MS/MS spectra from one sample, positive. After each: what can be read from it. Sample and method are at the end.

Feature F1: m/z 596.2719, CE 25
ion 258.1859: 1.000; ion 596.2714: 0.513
Tentative formulas, best first: C29H42NO12+, score 0.16. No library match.

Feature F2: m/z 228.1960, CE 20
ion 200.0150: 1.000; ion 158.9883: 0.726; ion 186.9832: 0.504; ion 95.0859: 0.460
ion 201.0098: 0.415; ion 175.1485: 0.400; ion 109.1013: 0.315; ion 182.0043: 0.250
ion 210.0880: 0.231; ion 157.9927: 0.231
Composition C13H26NO2+; not identified further.

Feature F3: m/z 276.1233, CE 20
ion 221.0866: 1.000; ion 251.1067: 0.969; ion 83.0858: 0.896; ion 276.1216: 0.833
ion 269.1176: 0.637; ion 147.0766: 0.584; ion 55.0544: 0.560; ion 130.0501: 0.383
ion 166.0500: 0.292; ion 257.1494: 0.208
Low-mass fragments fit 130.0501 C5H8NO3+, 83.0858 C6H11+, 55.0544 C4H7+. No confident formula. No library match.

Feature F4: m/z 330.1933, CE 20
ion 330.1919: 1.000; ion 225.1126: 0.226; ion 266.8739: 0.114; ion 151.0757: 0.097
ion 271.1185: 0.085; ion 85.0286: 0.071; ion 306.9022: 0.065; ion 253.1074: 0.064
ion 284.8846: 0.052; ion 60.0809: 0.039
Low-mass fragments fit 151.0757 C9H11O2+, 85.0286 C4H5O2+, 60.0809 C3H10N+. Often a marker: 85.0286 (the acylcarnitine marker); isomers are possible. No confident formula. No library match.

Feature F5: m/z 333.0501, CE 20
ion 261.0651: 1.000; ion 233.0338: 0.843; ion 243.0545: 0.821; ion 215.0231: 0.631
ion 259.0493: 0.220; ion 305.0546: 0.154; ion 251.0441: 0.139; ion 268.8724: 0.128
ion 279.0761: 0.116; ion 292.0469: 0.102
Likely metal adduct ion.

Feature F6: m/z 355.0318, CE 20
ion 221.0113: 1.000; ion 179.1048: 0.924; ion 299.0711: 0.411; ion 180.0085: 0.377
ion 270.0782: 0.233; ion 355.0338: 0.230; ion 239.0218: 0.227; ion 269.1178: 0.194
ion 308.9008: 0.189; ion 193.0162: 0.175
No confident formula. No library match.

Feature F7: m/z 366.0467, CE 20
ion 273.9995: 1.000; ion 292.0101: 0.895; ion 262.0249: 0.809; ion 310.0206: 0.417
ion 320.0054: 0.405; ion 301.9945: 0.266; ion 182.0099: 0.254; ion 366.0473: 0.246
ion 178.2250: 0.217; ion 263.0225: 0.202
Neutral losses: C2H6O to 320.0054. No confident formula. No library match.

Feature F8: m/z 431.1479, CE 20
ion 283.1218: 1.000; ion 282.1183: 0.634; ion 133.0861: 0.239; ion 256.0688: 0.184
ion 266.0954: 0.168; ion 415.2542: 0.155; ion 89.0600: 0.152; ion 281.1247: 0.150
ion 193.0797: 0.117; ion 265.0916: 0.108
Tentative composition C22H26ClN4OS+. The selected precursor is its M+2 isotope peak.

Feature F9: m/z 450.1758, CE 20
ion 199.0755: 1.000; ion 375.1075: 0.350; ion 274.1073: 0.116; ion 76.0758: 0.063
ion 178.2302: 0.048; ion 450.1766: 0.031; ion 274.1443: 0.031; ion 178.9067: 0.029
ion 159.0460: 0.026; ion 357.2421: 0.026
Tentative composition C22H28NO9+.
Peak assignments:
450.1766 = precursor
375.1075 = C19H19O8+
274.1073 = C15H16NO4+
199.0755 = C13H11O2+
76.0758 = C3H10NO+

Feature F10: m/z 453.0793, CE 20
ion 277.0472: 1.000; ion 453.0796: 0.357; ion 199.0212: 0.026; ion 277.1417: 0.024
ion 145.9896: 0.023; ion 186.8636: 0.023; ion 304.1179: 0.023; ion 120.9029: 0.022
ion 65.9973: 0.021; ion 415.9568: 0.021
Tentative composition C21H18NaO10+. The call may need more than this one scan.
Peak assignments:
453.0796 = precursor
277.0472 = C15H10NaO4+

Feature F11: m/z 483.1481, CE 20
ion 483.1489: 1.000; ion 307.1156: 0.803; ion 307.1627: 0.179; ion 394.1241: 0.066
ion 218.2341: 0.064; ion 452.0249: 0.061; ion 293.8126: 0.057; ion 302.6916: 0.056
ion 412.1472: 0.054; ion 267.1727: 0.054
Neutral losses: C6H8O6 to 307.1156. No confident formula. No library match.

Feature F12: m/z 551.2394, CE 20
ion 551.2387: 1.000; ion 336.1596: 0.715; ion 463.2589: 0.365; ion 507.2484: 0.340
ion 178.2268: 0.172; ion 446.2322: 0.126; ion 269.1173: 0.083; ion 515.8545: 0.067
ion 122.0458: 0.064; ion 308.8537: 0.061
Tentative formulas, best first: C30H35N2O8+, score 0.31. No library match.

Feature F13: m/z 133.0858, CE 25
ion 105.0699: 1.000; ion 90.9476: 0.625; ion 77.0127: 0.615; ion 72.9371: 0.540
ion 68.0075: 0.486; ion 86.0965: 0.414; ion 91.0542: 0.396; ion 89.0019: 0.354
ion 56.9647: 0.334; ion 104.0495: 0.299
No confident formula. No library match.

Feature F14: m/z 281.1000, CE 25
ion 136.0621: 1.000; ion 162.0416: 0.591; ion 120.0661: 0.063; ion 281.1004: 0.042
Tentatively 3-hydroxy-2-(7H-purin-6-ylcarbamoylamino)butanoic acid, CC(O)C(NC(=O)Nc1ncnc2nc[nH]c12)C(=O)O (C10H12N6O4, [M+H]+).
Peak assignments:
281.1004 = precursor
162.0416 = C6H4N5O+
136.0621 = C5H6N5+
120.0661 = C4H10NO3+
Chance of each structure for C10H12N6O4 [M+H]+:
3-hydroxy-2-(7H-purin-6-ylcarbamoylamino)butanoic acid, CC(O)C(NC(=O)Nc1ncnc2nc[nH]c12)C(=O)O, p=0.66
not listed, p=0.34

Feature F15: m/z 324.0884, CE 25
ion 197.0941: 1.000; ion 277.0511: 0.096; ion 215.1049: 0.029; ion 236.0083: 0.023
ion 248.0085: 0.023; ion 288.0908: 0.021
Tentative formulas, best first: C13H19NNaO5S+, score 0.09. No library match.

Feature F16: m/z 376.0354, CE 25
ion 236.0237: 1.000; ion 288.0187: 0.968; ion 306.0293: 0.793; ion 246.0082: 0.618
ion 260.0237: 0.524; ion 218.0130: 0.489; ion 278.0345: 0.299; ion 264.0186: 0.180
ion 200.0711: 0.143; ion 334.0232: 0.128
No confident formula. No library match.

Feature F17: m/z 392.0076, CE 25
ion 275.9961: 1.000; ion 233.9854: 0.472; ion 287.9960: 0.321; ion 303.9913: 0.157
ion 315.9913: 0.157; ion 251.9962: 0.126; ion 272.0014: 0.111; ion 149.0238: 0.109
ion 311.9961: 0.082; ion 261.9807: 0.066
Tentative formulas, best first: C16H10NO9S+, score 0.54. Assuming C16H10NO9S+: assigned ions: 251.9962 C10H6NO5S+, 149.0238 C8H5O3+. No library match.

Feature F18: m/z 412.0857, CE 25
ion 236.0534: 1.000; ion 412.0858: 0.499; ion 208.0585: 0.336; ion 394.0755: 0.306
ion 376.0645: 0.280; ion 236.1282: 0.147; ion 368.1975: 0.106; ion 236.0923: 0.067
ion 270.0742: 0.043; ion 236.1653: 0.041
Neutral losses: H2O to 394.0755, 2 H2O to 376.0645, C6H8O6 to 236.0534. No confident formula. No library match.

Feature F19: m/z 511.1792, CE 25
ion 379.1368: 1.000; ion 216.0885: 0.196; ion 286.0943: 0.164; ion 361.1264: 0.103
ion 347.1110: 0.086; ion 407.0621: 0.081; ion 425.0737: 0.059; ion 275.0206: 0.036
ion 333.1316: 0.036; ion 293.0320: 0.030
C20H27N6O10+; most likely C20H26N6O10 as [M+H]+. No structure assigned.
Peak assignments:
379.1368 = C15H19N6O6+
361.1264 = C15H17N6O5+
347.1110 = C14H15N6O5+
286.0943 = C13H12N5O3+
216.0885 = C10H10N5O+
Chance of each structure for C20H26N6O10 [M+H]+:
COC(=O)NC(C(=O)O)C(O)Cc1c(C)nc2n(C)c3c(ncn3C3OC(CO)C(O)C3O)c(=O)n12, p=0.43
not listed, p=0.57

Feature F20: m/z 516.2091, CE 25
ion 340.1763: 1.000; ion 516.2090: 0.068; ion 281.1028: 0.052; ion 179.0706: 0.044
C23H34NO12+; most likely C23H33NO12 as [M+H]+. No structure assigned.
Peak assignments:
516.2090 = precursor
340.1763 = C17H26NO6+
281.1028 = C14H17O6+
179.0706 = C10H11O3+

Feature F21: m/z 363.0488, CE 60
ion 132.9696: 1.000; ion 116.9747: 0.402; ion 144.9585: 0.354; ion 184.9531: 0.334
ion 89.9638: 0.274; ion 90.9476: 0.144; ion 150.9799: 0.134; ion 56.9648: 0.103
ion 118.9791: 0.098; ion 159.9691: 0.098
Likely iron adduct ion: FeC11H19N2O8+.

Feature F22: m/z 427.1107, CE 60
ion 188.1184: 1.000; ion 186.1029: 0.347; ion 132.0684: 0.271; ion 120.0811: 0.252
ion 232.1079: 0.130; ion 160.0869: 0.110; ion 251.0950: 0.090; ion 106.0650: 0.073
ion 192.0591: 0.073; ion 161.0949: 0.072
Low-mass fragments fit 160.0869 C9H10N3+, 120.0811 C8H10N+, 106.0650 C7H8N+. Often a marker: 120.0811 (phenylalanine immonium); isomers are possible. No confident formula. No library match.

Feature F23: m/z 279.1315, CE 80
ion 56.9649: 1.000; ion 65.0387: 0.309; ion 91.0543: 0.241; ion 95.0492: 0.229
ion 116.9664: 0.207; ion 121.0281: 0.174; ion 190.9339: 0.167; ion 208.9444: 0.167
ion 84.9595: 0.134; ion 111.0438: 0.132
Composition C12H20N2NaO4+; not identified further. A better scan would help confirm this. Some main peaks are unassigned, so the spectrum may be mixed.

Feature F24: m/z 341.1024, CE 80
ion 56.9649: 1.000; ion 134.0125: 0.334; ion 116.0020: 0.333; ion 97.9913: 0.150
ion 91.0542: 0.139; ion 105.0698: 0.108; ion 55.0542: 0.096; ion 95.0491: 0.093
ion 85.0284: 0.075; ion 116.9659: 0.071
Low-mass fragments fit 105.0698 C8H9+, 95.0491 C6H7O+, 91.0542 C7H7+, 85.0284 C4H5O2+, 55.0542 C4H7+. No confident formula. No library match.

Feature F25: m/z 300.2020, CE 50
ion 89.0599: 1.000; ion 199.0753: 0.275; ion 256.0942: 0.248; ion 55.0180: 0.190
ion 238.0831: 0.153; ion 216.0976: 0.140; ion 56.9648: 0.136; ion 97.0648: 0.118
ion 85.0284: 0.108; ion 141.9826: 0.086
Tentatively Hexaethylene glycol, OCCOCCOCCOCCOCCOCCO (C12H26O7, [M+NH4]+). A better scan would help confirm this.
Peak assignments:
97.0648 = C6H9O+
89.0599 = C4H9O2+
85.0284 = C4H5O2+
55.0180 = C3H3O+
Chance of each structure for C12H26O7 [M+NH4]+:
Hexaethylene glycol, OCCOCCOCCOCCOCCOCCO, p=0.53
not listed, p=0.47

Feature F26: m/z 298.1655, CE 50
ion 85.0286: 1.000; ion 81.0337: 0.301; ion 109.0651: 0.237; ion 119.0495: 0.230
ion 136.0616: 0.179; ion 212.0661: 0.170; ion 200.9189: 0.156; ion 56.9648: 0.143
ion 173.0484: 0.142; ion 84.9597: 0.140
C15H24NO5+; most likely C15H23NO5 as [M+H]+. No structure assigned.
Peak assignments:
136.0616 = C4H10NO4+
119.0495 = C8H7O+
109.0651 = C7H9O+
85.0286 = C4H5O2+
81.0337 = C5H5O+

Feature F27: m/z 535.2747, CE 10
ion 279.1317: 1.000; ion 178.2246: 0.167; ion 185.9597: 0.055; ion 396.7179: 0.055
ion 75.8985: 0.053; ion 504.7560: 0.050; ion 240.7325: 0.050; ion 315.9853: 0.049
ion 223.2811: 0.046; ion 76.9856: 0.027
Composition C24H40N4NaO8+; not identified further. A better scan would help confirm this.
Peak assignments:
279.1317 = C12H20N2NaO4+

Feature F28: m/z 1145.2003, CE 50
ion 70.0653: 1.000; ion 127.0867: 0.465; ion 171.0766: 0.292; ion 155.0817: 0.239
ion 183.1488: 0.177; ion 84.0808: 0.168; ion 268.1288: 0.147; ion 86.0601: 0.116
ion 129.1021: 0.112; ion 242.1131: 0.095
Low-mass fragments fit 171.0766 C7H11N2O3+, 155.0817 C7H11N2O2+, 129.1021 C6H13N2O+, 127.0867 C6H11N2O+, 86.0601 C4H8NO+, 84.0808 C5H10N+, 70.0653 C4H8N+. Often a marker: 84.0808 (lysine or pipecolate immonium), 70.0653 (proline immonium); isomers are possible. No confident formula. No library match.

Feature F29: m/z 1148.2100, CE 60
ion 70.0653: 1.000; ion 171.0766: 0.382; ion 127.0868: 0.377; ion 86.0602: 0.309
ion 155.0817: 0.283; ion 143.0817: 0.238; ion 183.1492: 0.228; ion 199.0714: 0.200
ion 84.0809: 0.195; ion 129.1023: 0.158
Low-mass fragments fit 171.0766 C7H11N2O3+, 155.0817 C7H11N2O2+, 143.0817 C6H11N2O2+, 129.1023 C6H13N2O+, 127.0868 C6H11N2O+, 86.0602 C4H8NO+, 84.0809 C5H10N+, 70.0653 C4H8N+. Often a marker: 84.0809 (lysine or pipecolate immonium), 70.0653 (proline immonium); isomers are possible. No confident formula. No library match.

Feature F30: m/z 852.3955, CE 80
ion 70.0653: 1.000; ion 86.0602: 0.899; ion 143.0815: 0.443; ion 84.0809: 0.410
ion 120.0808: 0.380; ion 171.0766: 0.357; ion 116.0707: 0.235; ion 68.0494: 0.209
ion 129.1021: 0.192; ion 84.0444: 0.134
Low-mass fragments fit 171.0766 C7H11N2O3+, 143.0815 C6H11N2O2+, 129.1021 C6H13N2O+, 120.0808 C8H10N+, 116.0707 C5H10NO2+, 86.0602 C4H8NO+, 84.0809 C5H10N+, 84.0444 C4H6NO+, 70.0653 C4H8N+, 68.0494 C4H6N+. Often a marker: 120.0808 (phenylalanine immonium), 84.0809 (lysine or pipecolate immonium), 70.0653 (proline immonium); isomers are possible. No confident formula. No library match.

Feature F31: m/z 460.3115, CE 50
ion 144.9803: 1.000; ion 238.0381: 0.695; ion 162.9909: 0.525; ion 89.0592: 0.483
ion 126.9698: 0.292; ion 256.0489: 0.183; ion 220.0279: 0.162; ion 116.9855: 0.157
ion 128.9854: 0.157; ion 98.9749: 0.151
Composition C20H46NO10+; not identified further. A better scan would help confirm this. Some main peaks are unassigned, so the spectrum may be mixed.

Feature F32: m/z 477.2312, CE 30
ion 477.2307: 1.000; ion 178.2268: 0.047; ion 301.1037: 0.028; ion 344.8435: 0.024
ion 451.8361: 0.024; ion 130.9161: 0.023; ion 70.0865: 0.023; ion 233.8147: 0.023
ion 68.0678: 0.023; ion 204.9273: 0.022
Tentative composition C20H38NaO11+. This ion alone may not settle the call.

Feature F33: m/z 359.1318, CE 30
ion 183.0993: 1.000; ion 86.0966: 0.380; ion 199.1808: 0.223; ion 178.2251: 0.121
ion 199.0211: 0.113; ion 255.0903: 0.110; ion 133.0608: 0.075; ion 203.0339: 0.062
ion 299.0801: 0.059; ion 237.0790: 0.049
Neutral losses: C6H8O6 to 183.0993. Low-mass fragments fit 86.0966 C5H12N+. Often a marker: 86.0966 (leucine or isoleucine immonium); isomers are possible. No confident formula. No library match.

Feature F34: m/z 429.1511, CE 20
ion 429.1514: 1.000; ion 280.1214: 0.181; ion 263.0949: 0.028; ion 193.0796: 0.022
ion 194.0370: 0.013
Tentatively CSc1ccccc1C(=N)N1CCN(CCc2cc3c(cc2Cl)NC(=O)C3)CC1 (C22H25ClN4OS, [M+H]+).
Peak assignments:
429.1514 = precursor
280.1214 = C14H19ClN3O+
263.0949 = C14H16ClN2O+
194.0370 = C10H9ClNO+
193.0796 = C10H13N2S+
Chance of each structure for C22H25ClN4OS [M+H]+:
CSc1ccccc1C(=N)N1CCN(CCc2cc3c(cc2Cl)NC(=O)C3)CC1, p=0.53
N=C(c1ccccc1CS)N1CCN(CCc2cc3c(cc2Cl)NC(=O)C3)CC1, p=0.04
CC(=NSc1ccccc1)N1CCN(CCc2cc3c(cc2Cl)NC(=O)C3)CC1, p=0.03
not listed, p=0.40

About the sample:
Study organism: Homo sapiens
Data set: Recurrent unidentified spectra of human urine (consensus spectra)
